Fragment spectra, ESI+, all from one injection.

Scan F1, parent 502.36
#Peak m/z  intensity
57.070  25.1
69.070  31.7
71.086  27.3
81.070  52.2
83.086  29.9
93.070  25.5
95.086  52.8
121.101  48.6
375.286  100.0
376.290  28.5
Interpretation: By mass alone: 121.101 C9H13+, 95.086 C7H11+, 93.070 C7H9+, 83.086 C6H11+, 81.070 C6H9+, 71.086 C5H11+, 69.070 C5H9+, 57.070 C4H9+. Formula: undetermined. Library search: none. Retention 8.6 min.

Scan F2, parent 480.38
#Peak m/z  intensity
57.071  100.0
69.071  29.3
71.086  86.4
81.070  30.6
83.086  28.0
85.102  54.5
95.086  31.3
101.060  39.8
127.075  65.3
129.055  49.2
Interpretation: By mass alone: 129.055 C6H9O3+, 127.075 C7H11O2+, 101.060 C5H9O2+, 95.086 C7H11+, 85.102 C6H13+, 83.086 C6H11+, 81.070 C6H9+, 71.086 C5H11+, 69.071 C5H9+. Formula: undetermined. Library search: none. Retention 8.5 min.

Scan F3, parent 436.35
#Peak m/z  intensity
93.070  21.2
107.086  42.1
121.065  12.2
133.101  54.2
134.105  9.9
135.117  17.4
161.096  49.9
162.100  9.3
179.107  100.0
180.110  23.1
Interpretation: C27H47O4+; most likely C27H46O4 as [M+H]+. No structure assigned. The selected precursor is its M+1 isotope peak. Confidence 0.88. Retention 8.7 min.

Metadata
Species: Euphorbiaceae
Acquired on: Q-Exactive Plus
Study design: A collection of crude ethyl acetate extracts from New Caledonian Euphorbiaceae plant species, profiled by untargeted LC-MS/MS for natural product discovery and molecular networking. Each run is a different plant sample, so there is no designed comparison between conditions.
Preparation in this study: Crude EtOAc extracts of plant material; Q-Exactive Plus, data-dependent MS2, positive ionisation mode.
Material: plant crude extract
Setting: New Caledonia
Extract: ethyl acetate
Method: Q-Exactive Plus, ddMS2, positive mode
Study: New Caledonian Euphorbiaceae part1
